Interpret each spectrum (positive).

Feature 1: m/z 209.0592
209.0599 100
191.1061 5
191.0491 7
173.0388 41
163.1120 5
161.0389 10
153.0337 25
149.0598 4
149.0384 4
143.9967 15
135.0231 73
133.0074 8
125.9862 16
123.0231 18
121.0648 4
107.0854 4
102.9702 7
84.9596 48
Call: Mass differences fit 2 H2O to 173.0388. Small ions: 121.0648 C8H9O+. Retention time: 207 s.

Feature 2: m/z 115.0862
115.0865 100 C5H11N2O+ (precursor)
87.0916 14 C4H11N2+
58.0654 21 C3H8N+
56.0498 3 C3H6N+
Call: [M+H]+ of C5H10N2O; best candidate, uncertain: 1,3-Dimethyl-2-imidazolidinone, CN1CCN(C)C1=O. (p = 0.68). Retention time: 208 s.
Ranked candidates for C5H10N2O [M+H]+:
68% 1,3-Dimethyl-2-imidazolidinone, CN1CCN(C)C1=O
7% 1-methylpiperazin-2-one, CN1CCNCC1=O
25% not listed

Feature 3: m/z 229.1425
229.1417 6 C12H21O4+ (precursor)
209.0598 12
199.0079 6
188.0003 8
183.0551 2
164.9845 17
164.1517 2
155.1065 100 C9H15O2+
155.0291 2
154.9811 3
131.9741 2
113.9636 4
Call: Tentative composition C12H21O4+. Another ion of the same compound would help confirm this. (p = 0.88). Retention time: 208 s.

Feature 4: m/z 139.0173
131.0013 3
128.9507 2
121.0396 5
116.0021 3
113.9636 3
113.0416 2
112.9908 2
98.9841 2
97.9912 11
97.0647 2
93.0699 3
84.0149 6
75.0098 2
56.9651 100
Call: Likely calcium adduct ion: CaC4H7N2O+. (p = 0.92). Retention time: 208 s.

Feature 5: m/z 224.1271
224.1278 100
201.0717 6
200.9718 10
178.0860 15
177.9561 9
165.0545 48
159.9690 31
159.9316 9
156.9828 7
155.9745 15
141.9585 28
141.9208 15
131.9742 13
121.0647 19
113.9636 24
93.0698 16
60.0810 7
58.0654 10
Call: The ion is C12H18NO3+. A better scan would help confirm this. Retention time: 210 s.

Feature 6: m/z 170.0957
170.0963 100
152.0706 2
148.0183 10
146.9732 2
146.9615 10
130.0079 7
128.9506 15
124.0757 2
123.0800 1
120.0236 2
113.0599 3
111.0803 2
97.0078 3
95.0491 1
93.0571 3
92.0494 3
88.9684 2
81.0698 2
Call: Tentative composition C12H12N+. A better scan would help confirm this. Retention time: 211 s.

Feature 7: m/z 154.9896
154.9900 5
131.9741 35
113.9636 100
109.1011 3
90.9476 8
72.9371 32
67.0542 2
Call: Reads as inorganic or metal-containing ion. (p = 0.80). Retention time: 212 s.

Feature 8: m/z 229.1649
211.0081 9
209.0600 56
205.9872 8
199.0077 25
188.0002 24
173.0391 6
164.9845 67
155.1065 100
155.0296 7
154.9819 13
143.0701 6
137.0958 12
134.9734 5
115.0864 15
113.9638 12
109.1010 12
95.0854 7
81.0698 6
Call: Tentative composition C10H21N4O2+. The call may need more than this one scan. Retention time: 212 s.

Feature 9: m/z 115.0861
115.0864 100 C5H11N2O+ (precursor)
87.0916 14 C4H11N2+
58.0653 21 C3H8N+
56.0498 3 C3H6N+
Call: [M+H]+ of C5H10N2O; best candidate, uncertain: 1,3-Dimethyl-2-imidazolidinone, CN1CCN(C)C1=O. (p = 0.68). Retention time: 213 s.
Ranked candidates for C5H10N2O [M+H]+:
68% 1,3-Dimethyl-2-imidazolidinone, CN1CCN(C)C1=O
7% 1-methylpiperazin-2-one, CN1CCNCC1=O
25% not listed

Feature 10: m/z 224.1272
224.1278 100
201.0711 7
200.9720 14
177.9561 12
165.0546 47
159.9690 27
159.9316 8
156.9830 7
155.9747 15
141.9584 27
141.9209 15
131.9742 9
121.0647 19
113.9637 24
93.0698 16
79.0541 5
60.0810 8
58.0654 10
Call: The ion is C12H18NO3+. A better scan would help confirm this. Retention time: 215 s.

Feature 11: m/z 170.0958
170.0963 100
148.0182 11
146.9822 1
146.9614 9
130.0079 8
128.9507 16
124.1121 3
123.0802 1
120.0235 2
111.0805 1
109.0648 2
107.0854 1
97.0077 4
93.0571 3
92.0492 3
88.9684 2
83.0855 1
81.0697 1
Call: Tentative composition C12H12N+. Retention time: 216 s.

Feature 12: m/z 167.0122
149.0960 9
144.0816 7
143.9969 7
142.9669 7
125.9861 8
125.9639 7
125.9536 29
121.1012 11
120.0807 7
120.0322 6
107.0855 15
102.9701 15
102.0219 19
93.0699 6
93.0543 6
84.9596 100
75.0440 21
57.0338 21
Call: Reads as inorganic or metal-containing ion. A better scan would help confirm this. (p = 0.78). Retention time: 217 s.

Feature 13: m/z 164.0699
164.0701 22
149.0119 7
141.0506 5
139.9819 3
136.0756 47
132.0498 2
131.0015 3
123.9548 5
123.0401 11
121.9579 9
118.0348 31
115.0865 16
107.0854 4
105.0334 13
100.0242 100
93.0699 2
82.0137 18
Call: The ion is C9H10NO2+. Another ion of the same compound would help confirm this. Much of the strong signal is not assigned to this ion. Retention time: 218 s.

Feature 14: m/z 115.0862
115.0865 100 C5H11N2O+ (precursor)
87.0916 13 C4H11N2+
58.0654 21 C3H8N+
56.0498 3 C3H6N+
Call: [M+H]+ of C5H10N2O; best candidate, uncertain: 1,3-Dimethyl-2-imidazolidinone, CN1CCN(C)C1=O. (p = 0.68). Retention time: 218 s.
Ranked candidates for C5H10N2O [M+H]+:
68% 1,3-Dimethyl-2-imidazolidinone, CN1CCN(C)C1=O
7% 1-methylpiperazin-2-one, CN1CCNCC1=O
25% not listed

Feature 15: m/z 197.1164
197.1169 81 C11H17O3+ (precursor)
179.1064 41 C11H15O2+
161.0956 14 C11H13O+
156.0503 15
151.1118 9 C10H15O+
137.0960 9 C9H13O+
135.1167 22 C10H15+
133.1010 26 C10H13+
133.0344 14
131.9741 37
115.9639 7
114.9660 13
113.9636 100
108.0806 8
107.0854 79 C8H11+
105.0334 17 C7H5O+
95.0855 6 C7H11+
72.9371 10
Call: The ion is C11H17O3+. Likely class: Benzofurans. (p = 0.96). Retention time: 219 s.

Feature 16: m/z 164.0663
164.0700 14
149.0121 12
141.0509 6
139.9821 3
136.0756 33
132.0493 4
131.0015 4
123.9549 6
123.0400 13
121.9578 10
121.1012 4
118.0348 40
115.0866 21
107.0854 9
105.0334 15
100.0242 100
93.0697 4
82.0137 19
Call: Unassigned. Retention time: 220 s.

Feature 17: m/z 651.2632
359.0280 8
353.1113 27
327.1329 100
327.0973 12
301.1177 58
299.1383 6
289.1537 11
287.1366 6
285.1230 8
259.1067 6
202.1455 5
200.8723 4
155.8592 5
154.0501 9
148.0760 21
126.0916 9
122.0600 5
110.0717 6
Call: Small ions: 154.0501 C7H8NO3+, 126.0916 C7H12NO+. Retention time: 220 s.

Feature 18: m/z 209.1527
209.1530 30 C13H21O2+ (precursor)
191.1431 25 C13H19O+
173.0388 59
163.1481 95 C12H19+
163.1118 17 C11H15O+
153.0909 19 C9H13O2+
153.0338 34
143.9968 19
139.0754 16 C8H11O2+
135.1169 16 C10H15+
135.0231 100
125.9862 21
123.0232 27
121.1010 34 C9H13+
107.0854 65 C8H11+
95.0855 19 C7H11+
93.0698 25 C7H9+
84.9597 77
Call: The ion is C13H21O2+. (p = 1.00). Retention time: 220 s.

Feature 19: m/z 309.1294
309.1307 100 C14H22NaO6+ (precursor)
291.1570 15
291.1205 9 C14H20NaO5+
263.0711 2
147.1172 3 C11H15+
135.0804 3 C9H11O+
133.1010 2 C10H13+
126.0916 4
125.0958 4 C8H13O+
121.1012 5 C9H13+
119.0858 4 C9H11+
109.1011 2 C8H13+
109.0648 6 C7H9O+
107.0856 4 C8H11+
97.0648 2 C6H9O+
95.0857 4 C7H11+
93.0700 4 C7H9+
81.0698 7 C6H9+
Call: Tentative composition C14H22NaO6+. (p = 0.82). Retention time: 222 s.

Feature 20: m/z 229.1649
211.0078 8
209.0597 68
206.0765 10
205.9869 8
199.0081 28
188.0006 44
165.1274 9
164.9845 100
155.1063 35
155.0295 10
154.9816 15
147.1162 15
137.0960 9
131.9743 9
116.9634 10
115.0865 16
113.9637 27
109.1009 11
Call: The ion is C10H21N4O2+. A better scan would help confirm this. Retention time: 228 s.

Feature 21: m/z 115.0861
115.0865 100 C5H11N2O+ (precursor)
87.0916 14 C4H11N2+
58.0654 22 C3H8N+
56.0498 3 C3H6N+
Call: [M+H]+ of C5H10N2O; best candidate, uncertain: 1,3-Dimethyl-2-imidazolidinone, CN1CCN(C)C1=O. (p = 0.68). Retention time: 229 s.
Ranked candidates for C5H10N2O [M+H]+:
68% 1,3-Dimethyl-2-imidazolidinone, CN1CCN(C)C1=O
7% 1-methylpiperazin-2-one, CN1CCNCC1=O
25% not listed

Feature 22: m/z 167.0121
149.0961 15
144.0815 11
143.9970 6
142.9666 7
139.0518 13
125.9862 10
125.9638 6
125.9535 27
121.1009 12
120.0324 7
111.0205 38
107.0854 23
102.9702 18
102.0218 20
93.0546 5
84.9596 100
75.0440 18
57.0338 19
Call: Reads as inorganic or metal-containing ion. A better scan would help confirm this. (p = 0.78). Retention time: 229 s.

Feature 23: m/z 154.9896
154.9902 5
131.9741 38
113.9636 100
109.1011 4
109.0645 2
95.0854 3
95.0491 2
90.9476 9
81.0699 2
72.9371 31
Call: Reads as inorganic or metal-containing ion. (p = 0.80). Retention time: 231 s.

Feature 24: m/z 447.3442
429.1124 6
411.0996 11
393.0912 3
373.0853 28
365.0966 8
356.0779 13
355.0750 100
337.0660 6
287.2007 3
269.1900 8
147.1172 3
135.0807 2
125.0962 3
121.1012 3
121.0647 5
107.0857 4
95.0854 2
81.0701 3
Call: Tentative composition C28H47O4+. A better scan would help confirm this. Much of the strong signal is not assigned to this ion. Retention time: 234 s.

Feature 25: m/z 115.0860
115.0865 100 C5H11N2O+ (precursor)
87.0916 14 C4H11N2+
58.0654 21 C3H8N+
56.0498 3 C3H6N+
Call: [M+H]+ of C5H10N2O; best candidate, uncertain: 1,3-Dimethyl-2-imidazolidinone, CN1CCN(C)C1=O. (p = 0.68). Retention time: 234 s.
Ranked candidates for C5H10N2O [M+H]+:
68% 1,3-Dimethyl-2-imidazolidinone, CN1CCN(C)C1=O
7% 1-methylpiperazin-2-one, CN1CCNCC1=O
25% not listed

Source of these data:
Sample origin: Ovis aries
MS platform: Q Exactive
Study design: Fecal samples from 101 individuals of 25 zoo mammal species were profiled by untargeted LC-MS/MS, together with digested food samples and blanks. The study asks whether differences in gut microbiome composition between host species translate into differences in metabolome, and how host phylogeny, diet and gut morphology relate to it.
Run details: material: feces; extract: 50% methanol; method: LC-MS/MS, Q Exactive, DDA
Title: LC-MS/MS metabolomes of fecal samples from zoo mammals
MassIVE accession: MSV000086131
